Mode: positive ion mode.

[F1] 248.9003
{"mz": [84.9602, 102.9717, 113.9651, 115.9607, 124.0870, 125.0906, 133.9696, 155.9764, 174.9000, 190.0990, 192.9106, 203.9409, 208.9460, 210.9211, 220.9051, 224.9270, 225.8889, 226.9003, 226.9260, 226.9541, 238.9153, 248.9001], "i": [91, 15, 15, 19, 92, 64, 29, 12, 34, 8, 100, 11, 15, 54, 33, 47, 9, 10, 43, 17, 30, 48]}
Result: Reads as inorganic or metal-containing ion. Eluted at 7.9 min.

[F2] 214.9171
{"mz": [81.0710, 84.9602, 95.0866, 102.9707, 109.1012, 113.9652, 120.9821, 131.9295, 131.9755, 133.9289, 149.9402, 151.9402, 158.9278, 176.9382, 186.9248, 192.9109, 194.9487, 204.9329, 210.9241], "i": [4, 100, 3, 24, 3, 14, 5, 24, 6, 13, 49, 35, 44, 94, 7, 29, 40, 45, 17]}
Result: Reads as inorganic or metal-containing ion. Eluted at 8.0 min.

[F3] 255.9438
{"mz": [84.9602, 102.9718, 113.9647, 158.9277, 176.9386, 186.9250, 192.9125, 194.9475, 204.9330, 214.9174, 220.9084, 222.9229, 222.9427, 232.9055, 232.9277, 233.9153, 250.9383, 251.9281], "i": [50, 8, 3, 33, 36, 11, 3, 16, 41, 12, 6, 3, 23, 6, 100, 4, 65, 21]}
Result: Reads as inorganic or metal-containing ion. Eluted at 8.0 min.

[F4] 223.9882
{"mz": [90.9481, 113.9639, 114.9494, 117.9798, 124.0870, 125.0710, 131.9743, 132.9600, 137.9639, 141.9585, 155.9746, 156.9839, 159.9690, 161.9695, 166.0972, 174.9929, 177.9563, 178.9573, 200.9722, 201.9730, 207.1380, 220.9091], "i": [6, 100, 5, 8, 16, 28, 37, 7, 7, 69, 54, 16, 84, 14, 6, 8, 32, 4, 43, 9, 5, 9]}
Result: Reads as inorganic or metal-containing ion. Eluted at 8.0 min.

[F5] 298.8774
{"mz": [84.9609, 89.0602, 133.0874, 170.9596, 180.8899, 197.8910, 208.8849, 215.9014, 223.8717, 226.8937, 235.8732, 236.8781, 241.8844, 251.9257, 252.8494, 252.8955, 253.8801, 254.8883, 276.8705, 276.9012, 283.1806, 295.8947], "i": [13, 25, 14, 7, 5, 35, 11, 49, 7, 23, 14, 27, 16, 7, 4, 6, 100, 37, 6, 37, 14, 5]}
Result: Reads as inorganic or metal-containing ion. Eluted at 8.0 min.

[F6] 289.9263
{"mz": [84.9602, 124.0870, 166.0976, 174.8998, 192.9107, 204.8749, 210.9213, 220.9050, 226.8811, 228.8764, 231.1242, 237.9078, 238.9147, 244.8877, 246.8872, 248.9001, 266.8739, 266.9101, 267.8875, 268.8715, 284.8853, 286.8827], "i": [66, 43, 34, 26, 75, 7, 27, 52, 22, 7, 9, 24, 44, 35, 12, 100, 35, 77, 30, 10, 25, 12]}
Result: Reads as inorganic or metal-containing ion. Eluted at 8.0 min.

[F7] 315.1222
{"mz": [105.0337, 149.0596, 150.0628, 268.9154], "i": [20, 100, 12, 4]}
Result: Tentative composition C18H19O5+. Another ion of the same compound would help confirm this. Eluted at 8.0 min.
Assigned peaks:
- 149.0596 C9H9O2+
- 105.0337 C7H5O+

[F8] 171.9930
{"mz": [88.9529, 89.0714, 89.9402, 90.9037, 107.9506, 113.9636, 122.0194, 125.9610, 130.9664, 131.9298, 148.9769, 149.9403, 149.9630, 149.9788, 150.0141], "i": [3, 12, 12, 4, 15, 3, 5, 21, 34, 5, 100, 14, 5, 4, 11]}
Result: Reads as inorganic or metal-containing ion. Eluted at 8.1 min.

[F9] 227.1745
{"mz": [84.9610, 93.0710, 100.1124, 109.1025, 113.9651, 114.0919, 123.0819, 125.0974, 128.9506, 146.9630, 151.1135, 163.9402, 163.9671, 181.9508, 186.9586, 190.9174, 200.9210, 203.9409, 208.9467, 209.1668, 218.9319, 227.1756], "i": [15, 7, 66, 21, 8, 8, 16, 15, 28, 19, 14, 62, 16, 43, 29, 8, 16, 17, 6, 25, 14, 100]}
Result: Tentative composition C12H23N2O2+. Much of the strong signal is not assigned to this ion. Eluted at 8.1 min.

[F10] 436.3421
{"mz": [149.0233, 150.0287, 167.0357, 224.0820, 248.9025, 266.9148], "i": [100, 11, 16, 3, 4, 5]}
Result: Ion formula C26H46NO4+; adduct and structure open. This scan alone may not settle the call. Eluted at 8.1 min.
Chance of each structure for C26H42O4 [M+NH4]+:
- Dinonyl phthalate, CCCCCCCCCOC(=O)c1ccccc1C(=O)OCCCCCCCCC: 0.26
- Octyl decyl phthalate, CCCCCCCCCCOC(=O)c1ccccc1C(=O)OCCCCCCCC: 0.06
- 2-octadecoxycarbonylbenzoic acid, CCCCCCCCCCCCCCCCCCOC(=O)c1ccccc1C(=O)O: 0.06
- bis(2-ethylheptyl) benzene-1,2-dicarboxylate, CCCCCC(CC)COC(=O)c1ccccc1C(=O)OCC(CC)CCCCC: 0.04
- 2-octadecan-5-yloxycarbonylbenzoic acid, CCCCCCCCCCCCCC(CCCC)OC(=O)c1ccccc1C(=O)O: 0.04
- other: 0.54
Assigned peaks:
- 149.0233 C8H5O3+

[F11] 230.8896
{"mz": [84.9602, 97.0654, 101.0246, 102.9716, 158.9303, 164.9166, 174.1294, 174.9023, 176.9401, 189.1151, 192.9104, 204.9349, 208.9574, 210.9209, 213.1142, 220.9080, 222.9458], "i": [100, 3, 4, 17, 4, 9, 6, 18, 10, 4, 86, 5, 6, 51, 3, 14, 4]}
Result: Reads as inorganic or metal-containing ion. Eluted at 8.2 min.

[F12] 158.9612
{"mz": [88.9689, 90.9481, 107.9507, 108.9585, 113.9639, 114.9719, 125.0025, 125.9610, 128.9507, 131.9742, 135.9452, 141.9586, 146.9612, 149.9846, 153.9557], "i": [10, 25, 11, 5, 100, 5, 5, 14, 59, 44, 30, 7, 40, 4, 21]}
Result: Reads as inorganic or metal-containing ion. Eluted at 8.2 min.

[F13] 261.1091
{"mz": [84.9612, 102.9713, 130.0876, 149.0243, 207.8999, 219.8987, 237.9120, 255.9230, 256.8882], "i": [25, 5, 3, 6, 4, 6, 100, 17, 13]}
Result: Reads as inorganic or metal-containing ion. Eluted at 8.2 min.

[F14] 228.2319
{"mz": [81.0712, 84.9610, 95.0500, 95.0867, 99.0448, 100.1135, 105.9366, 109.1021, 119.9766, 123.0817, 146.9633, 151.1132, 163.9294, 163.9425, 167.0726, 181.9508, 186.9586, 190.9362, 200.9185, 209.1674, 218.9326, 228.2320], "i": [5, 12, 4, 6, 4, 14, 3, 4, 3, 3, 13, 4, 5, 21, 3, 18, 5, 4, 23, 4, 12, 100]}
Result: Reads as inorganic or metal-containing ion. Eluted at 8.2 min.

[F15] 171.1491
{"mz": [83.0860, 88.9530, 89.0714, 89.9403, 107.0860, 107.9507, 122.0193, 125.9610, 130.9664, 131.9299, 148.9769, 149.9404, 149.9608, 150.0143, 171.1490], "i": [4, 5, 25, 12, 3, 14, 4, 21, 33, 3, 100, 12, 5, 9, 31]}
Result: Tentative composition C9H19N2O+. The call may need more than this one scan. Much of the strong signal is not assigned to this ion. Eluted at 8.2 min.

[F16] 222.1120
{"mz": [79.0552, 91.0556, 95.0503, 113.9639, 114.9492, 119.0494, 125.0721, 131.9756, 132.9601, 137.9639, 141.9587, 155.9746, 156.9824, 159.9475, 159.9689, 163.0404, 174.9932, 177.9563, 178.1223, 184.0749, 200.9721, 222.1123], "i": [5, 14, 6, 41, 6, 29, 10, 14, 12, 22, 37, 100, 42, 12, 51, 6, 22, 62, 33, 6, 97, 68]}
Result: Tentative composition C12H16NO3+. This scan alone may not settle the call. Much of the strong signal is not assigned to this ion. Eluted at 8.2 min.

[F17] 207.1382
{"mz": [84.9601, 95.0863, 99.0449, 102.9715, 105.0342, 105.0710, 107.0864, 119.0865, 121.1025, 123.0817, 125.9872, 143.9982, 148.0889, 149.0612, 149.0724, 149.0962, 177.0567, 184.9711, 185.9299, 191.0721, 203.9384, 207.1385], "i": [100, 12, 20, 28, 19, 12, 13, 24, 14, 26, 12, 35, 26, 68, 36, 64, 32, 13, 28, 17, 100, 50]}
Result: Tentative composition C13H19O2+. The call may need more than this one scan. Much of the strong signal is not assigned to this ion. Eluted at 8.2 min.

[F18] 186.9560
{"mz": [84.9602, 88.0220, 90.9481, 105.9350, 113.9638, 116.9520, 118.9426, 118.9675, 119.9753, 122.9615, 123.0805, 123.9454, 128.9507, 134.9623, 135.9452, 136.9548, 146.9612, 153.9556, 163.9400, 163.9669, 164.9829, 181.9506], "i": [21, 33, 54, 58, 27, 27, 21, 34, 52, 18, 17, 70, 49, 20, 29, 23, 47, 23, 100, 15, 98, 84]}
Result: Reads as inorganic or metal-containing ion. Eluted at 8.3 min.

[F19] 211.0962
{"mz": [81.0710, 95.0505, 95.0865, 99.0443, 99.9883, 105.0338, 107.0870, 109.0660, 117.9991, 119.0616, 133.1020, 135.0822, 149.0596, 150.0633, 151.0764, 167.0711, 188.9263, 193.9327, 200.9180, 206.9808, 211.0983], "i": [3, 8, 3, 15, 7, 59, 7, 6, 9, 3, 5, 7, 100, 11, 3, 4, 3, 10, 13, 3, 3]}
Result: [M+H]+ of C11H14O4; best candidate, uncertain: 2-(2-Hydroxyethoxy)ethyl benzoate, O=C(OCCOCCO)c1ccccc1. Likely class: Benzene and substituted derivatives. Eluted at 8.3 min.
Chance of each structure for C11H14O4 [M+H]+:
- 2-(2-Hydroxyethoxy)ethyl benzoate, O=C(OCCOCCO)c1ccccc1: 0.54
- other: 0.46
Assigned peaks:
- 211.0983 C11H15O4+ precursor
- 167.0711 C9H11O3+
- 149.0596 C9H9O2+
- 133.1020 C10H13+
- 105.0338 C7H5O+
- 99.0443 C5H7O2+

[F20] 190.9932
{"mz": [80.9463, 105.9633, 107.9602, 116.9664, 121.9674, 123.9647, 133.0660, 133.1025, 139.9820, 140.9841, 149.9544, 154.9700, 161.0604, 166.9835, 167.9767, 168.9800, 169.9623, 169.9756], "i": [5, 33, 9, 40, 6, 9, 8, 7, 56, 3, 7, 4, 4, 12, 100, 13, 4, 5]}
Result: Reads as inorganic or metal-containing ion. Eluted at 8.3 min.

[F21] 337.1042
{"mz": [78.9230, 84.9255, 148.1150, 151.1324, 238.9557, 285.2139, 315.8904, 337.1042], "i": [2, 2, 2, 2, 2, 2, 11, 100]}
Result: Ion formula C18H18NaO5+; adduct and structure open. Another ion of the same compound would help confirm this. Eluted at 8.3 min.

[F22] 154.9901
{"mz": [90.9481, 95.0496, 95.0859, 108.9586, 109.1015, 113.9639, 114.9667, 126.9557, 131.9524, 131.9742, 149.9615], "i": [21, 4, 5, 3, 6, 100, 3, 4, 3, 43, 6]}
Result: Reads as inorganic or metal-containing ion. Eluted at 8.3 min.

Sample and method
Listed for the study as a whole: Homo sapiens, environmental samples
Mass spectrometer: Orbitrap (Q-Exactive)
Preparation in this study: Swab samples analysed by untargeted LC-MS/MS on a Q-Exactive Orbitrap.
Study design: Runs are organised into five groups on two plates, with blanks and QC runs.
This injection: material: swab
